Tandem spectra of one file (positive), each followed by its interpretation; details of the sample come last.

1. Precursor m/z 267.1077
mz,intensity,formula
110.072,20,
136.059,14,C4H10NO4+
141.065,8,C6H9N2O2+
148.085,2,
156.075,6,C6H10N3O2+
165.101,9,C9H13N2O+
176.081,11,C9H10N3O+
183.112,9,C9H15N2O2+
192.113,3,
210.123,7,
211.107,100,C10H15N2O3+
221.102,5,C10H13N4O2+
249.101,2,
Call: Ion C11H15N4O4+, likely [M+H]+ of C11H14N4O4; structure open. Class: Carboxylic acids and derivatives. Estimated probability 0.83. Elutes at 1.1 min.
Structure candidates for C11H14N4O4 [M+H]+, most likely first: O=C1CCC(C(=O)NC(Cc2cnc[nH]2)C(=O)O)N1: 22% | other: 78%

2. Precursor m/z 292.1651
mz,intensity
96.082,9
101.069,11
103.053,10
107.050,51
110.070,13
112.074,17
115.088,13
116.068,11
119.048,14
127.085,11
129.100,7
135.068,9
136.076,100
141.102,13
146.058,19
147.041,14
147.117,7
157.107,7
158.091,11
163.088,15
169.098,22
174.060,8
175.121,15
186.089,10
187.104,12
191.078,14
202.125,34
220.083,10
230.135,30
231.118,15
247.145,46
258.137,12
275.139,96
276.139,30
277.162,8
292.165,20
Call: Mass differences fit NH3 to 275.139, CH3NO to 247.145. Fragments with one fitting formula: 141.102 C7H13N2O+, 110.070 C5H8N3+. No confident formula. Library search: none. Elutes at 1.6 min.

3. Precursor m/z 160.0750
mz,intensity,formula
115.053,42,C9H7+
116.052,8,
117.058,25,
125.001,8,
130.064,100,C9H8N+
131.069,43,
132.079,45,C9H10N+
133.087,5,
142.066,12,
143.071,50,
144.073,6,
160.076,62,C10H10NO+ (precursor)
Call: Tentative composition C10H10NO+. May be an in-source fragment. Estimated probability 0.69. Elutes at 2.0 min.

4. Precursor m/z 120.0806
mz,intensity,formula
95.050,6,
102.047,9,
103.054,100,C8H7+
104.058,19,
118.063,7,
120.079,20,C8H10N+ (precursor)
Call: Composition C8H10N+; not identified further. This scan alone may not settle the call. Estimated probability 0.97. Elutes at 2.5 min.

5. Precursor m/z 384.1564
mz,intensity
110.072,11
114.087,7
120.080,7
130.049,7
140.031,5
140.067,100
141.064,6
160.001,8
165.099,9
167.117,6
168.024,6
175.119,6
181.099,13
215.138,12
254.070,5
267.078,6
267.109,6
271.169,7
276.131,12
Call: Fragments with one fitting formula: 167.117 C9H15N2O+, 120.080 C8H10N+. No confident formula. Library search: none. Elutes at 2.9 min.

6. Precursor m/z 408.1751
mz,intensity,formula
98.062,5,
115.089,7,
127.087,7,
129.105,7,
136.075,41,C8H10NO+
137.079,6,
143.081,5,C6H11N2O2+
143.111,5,
147.042,7,
148.059,6,
157.106,5,
167.116,6,
175.087,4,C10H11N2O+
183.121,4,
192.048,4,
197.126,7,
199.097,4,
203.105,6,
211.143,10,C11H19N2O2+
212.125,6,
224.030,4,C8H6N3O5+
225.170,6,
227.102,4,C10H15N2O4+
245.113,100,C10H17N2O5+
246.109,5,
255.142,4,
261.130,4,
268.135,9,
270.195,6,
285.022,4,
312.090,5,
327.126,5,
327.209,11,
371.653,5,
383.170,4,
408.180,8,
Call: Ion C19H26N3O7+, likely [M+H]+ of C19H25N3O7; structure open. Estimated probability 0.79. Elutes at 3.3 min.
Structure candidates for C19H25N3O7 [M+H]+, most likely first: Tyr-Pro-Glu, NC(Cc1ccc(O)cc1)C(=O)N1CCCC1C(=O)NC(CCC(=O)O)C(=O)O: 15% | Tyr-Glu-Pro, NC(Cc1ccc(O)cc1)C(=O)NC(CCC(=O)O)C(=O)N1CCCC1C(=O)O: 3% | other: 82%

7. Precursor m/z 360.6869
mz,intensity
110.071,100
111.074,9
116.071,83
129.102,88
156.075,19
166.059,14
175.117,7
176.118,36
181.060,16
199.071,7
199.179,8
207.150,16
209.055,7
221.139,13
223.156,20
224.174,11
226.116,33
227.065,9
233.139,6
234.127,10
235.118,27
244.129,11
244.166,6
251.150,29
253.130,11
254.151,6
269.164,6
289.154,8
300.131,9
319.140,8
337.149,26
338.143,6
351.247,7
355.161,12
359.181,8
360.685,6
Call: Fragments with one fitting formula: 129.102 C6H13N2O+, 116.071 C5H10NO2+, 110.071 C5H8N3+. Possible markers: 110.071 (histidine immonium). No confident formula. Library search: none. Elutes at 3.6 min.

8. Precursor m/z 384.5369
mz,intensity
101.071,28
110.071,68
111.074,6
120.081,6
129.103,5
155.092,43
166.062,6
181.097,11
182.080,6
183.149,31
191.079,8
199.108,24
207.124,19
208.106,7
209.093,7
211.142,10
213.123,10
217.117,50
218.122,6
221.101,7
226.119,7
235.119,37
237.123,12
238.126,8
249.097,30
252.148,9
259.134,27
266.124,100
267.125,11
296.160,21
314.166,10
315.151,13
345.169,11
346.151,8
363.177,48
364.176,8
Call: Fragments with one fitting formula: 155.092 C6H11N4O+, 110.071 C5H8N3+. Possible markers: 110.071 (histidine immonium). No confident formula. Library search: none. Elutes at 3.6 min.

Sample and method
Sample origin: Cutibacterium acnes
Mass spectrometer: maXis
Strain: KPA171202
Treatment: monoculture
Method: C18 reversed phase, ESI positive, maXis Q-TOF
Material: culture supernatant XAD16 extract
Setting: anaerobic culture
Medium: BHI liquid medium
Project: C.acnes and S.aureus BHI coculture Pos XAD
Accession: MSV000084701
